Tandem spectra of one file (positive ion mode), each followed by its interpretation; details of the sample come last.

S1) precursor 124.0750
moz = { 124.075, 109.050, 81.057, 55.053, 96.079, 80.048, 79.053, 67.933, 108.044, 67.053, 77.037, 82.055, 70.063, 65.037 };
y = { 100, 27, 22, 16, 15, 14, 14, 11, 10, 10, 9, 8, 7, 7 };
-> Composition C7H10NO+; not identified further. Estimated probability 1.00. It comes off at 26 s.
Assigned peaks: 124.075 precursor; 108.044 C6H6NO+ loss of CH4; 96.079 C6H10N+ loss of CO; 80.048 C5H6N+ loss of C2H4O; 79.053 C6H7+ loss of CH3NO; 67.053 C5H7+ loss of C2H3NO; 55.053 C4H7+ loss of C3H3NO

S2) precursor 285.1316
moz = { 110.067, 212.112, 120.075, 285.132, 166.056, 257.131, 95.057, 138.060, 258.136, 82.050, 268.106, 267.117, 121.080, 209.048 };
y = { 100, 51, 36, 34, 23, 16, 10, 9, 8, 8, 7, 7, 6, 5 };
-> Ion formula probably C15H17N4O2+. A better scan would help confirm this. Some main peaks are unassigned, so the spectrum may be mixed. It comes off at 41 s.

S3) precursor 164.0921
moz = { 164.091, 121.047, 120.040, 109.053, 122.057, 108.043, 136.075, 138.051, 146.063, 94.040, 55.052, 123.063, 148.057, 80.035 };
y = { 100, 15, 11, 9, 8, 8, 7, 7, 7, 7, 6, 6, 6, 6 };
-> Ion formula probably C7H10N5+. It comes off at 35 s.

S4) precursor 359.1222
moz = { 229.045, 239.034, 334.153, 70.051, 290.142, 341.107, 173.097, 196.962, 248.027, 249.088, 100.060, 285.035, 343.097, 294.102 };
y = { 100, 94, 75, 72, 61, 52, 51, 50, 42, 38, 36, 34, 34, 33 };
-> Ion formula probably C22H16N4Na+. Another ion of the same compound would help confirm this. It comes off at 69 s.

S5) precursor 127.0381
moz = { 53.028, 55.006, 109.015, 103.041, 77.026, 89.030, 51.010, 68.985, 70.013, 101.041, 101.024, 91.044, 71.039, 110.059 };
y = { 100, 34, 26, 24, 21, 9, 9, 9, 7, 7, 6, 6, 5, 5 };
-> Composition C6H7O3+; not identified further. A better scan would help confirm this. It comes off at 54 s.

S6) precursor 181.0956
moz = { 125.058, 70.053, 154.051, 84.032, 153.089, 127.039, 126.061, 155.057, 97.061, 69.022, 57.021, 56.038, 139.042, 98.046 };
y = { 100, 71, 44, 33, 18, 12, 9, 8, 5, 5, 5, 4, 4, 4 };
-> Composition C9H13N2O2+; not identified further. A better scan would help confirm this. Estimated probability 0.91. It comes off at 62 s.
Assigned peaks: 125.058 C7H9O2+ loss of C2H4N2

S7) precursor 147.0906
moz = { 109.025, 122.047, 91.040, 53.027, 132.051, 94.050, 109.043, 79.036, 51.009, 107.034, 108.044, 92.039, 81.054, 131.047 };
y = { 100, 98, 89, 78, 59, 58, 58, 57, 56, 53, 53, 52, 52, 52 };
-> Ion formula probably C9H11N2+. A better scan would help confirm this. Some main peaks are unassigned, so the spectrum may be mixed. It comes off at 58 s.

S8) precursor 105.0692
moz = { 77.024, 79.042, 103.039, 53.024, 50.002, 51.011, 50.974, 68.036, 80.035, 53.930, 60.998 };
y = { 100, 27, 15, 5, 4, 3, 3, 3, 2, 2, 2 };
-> Ion formula probably C8H9+. A better scan would help confirm this. It comes off at 47 s.

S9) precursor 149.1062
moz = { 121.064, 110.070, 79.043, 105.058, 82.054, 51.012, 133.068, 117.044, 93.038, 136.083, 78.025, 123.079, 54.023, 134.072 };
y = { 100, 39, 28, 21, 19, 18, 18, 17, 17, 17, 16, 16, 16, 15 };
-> Ion formula probably C9H13N2+. A better scan would help confirm this. It comes off at 45 s.

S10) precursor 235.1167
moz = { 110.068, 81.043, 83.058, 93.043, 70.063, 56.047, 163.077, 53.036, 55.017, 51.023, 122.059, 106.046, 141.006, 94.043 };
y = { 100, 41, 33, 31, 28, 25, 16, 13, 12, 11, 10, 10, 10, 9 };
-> Ion formula probably C11H15N4O2+. Some main peaks are unassigned, so the spectrum may be mixed. It comes off at 24 s.

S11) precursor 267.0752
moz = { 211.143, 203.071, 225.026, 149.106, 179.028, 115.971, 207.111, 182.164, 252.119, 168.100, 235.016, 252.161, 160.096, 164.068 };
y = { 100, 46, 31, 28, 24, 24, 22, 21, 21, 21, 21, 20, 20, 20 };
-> Ion formula probably C10H16N2NaO3S+. A better scan would help confirm this. Some main peaks are unassigned, so the spectrum may be mixed. It comes off at 32 s.

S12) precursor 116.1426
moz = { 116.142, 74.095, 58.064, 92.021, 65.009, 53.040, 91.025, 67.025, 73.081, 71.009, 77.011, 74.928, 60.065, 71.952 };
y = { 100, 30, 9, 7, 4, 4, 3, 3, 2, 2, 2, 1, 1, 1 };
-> C7H18N+; most likely C7H17N as [M+H]+. No structure assigned. Class: Organonitrogen compounds. Estimated probability 0.82. It comes off at 24 s.
Assigned peaks: 116.142 precursor; 74.095 C4H12N+ loss of C3H6; 58.064 C3H8N+ loss of C4H10

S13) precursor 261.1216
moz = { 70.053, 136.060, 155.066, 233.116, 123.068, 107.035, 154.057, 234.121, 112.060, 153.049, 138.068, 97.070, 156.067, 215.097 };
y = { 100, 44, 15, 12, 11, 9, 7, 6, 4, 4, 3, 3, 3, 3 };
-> Tentatively cyclo(tyrosyl-prolyl), O=C1NC(Cc2ccc(O)cc2)C(=O)N2CCCC12 or a related isomer (C14H16N2O3, [M+H]+). A better scan would help confirm this. Estimated probability 0.53. It comes off at 56 s.
Possible structures for C14H16N2O3 [M+H]+ (probability): cyclo(tyrosyl-prolyl), O=C1NC(Cc2ccc(O)cc2)C(=O)N2CCCC12: 0.53; something else: 0.47

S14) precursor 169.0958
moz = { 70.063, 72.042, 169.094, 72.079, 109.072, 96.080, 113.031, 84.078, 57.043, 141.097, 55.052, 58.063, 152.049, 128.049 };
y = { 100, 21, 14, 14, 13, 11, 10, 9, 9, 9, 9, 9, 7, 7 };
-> C8H13N2O2+; most likely C8H12N2O2 as [M+H]+. No structure assigned. Estimated probability 0.79. It comes off at 39 s.
Assigned peaks: 96.080 C6H10N+ loss of C2H3NO2; 72.079 C4H10N+ loss of C4H3NO2; 70.063 C4H8N+ loss of C4H5NO2; 57.043 C2H5N2+ loss of C6H8O2
Possible structures for C8H12N2O2 [M+H]+ (probability): Cyclo(-Ala-Pro), CC1N=C(O)C2CCCN2C1=O: 0.21; something else: 0.79

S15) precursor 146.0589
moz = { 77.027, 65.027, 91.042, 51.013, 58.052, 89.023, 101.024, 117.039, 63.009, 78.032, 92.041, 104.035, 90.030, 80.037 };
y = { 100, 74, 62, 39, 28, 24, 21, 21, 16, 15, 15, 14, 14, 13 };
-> Ion formula probably C9H8NO+. Estimated probability 0.50. It comes off at 65 s.

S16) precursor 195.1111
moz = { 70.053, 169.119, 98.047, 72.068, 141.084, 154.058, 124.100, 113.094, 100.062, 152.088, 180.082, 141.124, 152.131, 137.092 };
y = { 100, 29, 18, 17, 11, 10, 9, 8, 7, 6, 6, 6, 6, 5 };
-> C10H15N2O2+; most likely C10H14N2O2 as [M+H]+. No structure assigned. A better scan would help confirm this. Estimated probability 0.76. It comes off at 54 s.
Assigned peaks: 113.094 C7H13O+ loss of C3H2N2O
Possible structures for C10H14N2O2 [M+H]+ (probability): O=C1C2CCCN2C(=O)C2CCCN12: 0.31; something else: 0.69

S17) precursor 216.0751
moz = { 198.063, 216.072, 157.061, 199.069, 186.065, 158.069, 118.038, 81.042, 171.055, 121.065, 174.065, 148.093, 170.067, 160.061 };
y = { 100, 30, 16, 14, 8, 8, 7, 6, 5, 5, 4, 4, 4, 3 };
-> Ion formula probably C11H10N3O2+. It comes off at 39 s.

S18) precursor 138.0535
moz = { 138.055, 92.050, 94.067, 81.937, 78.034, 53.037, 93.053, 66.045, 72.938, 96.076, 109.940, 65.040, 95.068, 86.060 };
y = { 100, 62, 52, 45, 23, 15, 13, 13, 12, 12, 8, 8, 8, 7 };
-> Composition C7H8NO2+; not identified further. It comes off at 10 s.

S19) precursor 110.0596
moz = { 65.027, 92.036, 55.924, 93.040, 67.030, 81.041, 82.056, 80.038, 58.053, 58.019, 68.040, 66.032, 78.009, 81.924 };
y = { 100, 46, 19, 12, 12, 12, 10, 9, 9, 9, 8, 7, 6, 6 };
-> C6H8NO+; most likely C6H7NO as [M+H]+. No structure assigned. It comes off at 66 s.

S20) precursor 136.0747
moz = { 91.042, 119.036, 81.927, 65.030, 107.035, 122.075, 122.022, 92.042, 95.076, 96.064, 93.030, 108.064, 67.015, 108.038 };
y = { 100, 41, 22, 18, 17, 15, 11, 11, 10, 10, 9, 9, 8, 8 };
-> Ion formula probably C8H10NO+. It comes off at 59 s.

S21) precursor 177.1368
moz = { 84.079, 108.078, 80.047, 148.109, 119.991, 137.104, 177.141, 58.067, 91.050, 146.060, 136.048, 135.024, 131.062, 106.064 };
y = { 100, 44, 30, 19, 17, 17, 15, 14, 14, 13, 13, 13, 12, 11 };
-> Fragments with one fitting formula: 84.079 C5H10N+. Possible markers: 84.079 (lysine or pipecolate immonium). No confident formula. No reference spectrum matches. It comes off at 43 s.

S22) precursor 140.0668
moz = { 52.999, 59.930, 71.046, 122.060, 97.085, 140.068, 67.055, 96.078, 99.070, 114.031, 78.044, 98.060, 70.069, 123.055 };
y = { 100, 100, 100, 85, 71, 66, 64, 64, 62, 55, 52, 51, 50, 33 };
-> Ion formula probably C5H11NNaO2+. A better scan would help confirm this. Some main peaks are unassigned, so the spectrum may be mixed. It comes off at 21 s.

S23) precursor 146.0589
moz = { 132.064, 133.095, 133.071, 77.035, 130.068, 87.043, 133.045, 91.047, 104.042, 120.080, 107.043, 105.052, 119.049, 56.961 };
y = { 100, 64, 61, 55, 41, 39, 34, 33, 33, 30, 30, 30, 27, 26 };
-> Neutral losses: HCN to 119.049. No confident formula. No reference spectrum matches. It comes off at 41 s.

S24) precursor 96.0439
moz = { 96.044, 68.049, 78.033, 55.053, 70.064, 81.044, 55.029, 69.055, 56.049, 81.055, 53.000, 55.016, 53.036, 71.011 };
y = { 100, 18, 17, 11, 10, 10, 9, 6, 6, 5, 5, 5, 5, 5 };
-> C5H6NO+; most likely C5H5NO as [M+H]+. No structure assigned. It comes off at 22 s.

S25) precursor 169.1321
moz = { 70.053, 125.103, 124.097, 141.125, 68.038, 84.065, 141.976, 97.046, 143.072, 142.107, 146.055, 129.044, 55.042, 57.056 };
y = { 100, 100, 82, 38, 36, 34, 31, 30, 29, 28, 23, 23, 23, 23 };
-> Ion formula probably C9H17N2O+. A better scan would help confirm this. It comes off at 61 s.

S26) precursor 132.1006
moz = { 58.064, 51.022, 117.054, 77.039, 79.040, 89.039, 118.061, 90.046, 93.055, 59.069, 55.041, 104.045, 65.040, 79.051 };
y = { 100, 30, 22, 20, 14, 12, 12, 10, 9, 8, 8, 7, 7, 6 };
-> Composition C6H14NO2+; not identified further. A better scan would help confirm this. Estimated probability 0.97. It comes off at 44 s.
Assigned peaks: 65.040 C5H5+ loss of CH9NO2; 58.064 C3H8N+ loss of C3H6O2; 51.022 C4H3+ loss of C2H11NO2

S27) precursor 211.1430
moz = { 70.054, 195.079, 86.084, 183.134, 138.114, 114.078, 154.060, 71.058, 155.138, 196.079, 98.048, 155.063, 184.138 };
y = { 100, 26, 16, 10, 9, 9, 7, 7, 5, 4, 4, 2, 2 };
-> C11H19N2O2+; most likely C11H18N2O2 as [M+H]+. No structure assigned. A better scan would help confirm this. Estimated probability 0.81. It comes off at 67 s.

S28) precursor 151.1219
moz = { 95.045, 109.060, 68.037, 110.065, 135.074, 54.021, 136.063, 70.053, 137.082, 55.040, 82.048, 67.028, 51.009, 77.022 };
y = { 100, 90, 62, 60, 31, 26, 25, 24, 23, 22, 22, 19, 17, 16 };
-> Composition C9H15N2+; not identified further. A better scan would help confirm this. Some main peaks are unassigned, so the spectrum may be mixed. It comes off at 47 s.

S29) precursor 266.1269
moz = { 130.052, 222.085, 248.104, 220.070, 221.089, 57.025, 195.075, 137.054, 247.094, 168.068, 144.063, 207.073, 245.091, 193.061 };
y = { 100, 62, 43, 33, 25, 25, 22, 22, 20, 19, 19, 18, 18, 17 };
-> Ion formula probably C16H16N3O+. Another ion of the same compound would help confirm this. Some main peaks are unassigned, so the spectrum may be mixed. It comes off at 64 s.

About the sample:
Sample origin: Antarctic bacteria
Acquired on: Agilent QTOF
Medium: GYA
Treatment: untreated control
Title: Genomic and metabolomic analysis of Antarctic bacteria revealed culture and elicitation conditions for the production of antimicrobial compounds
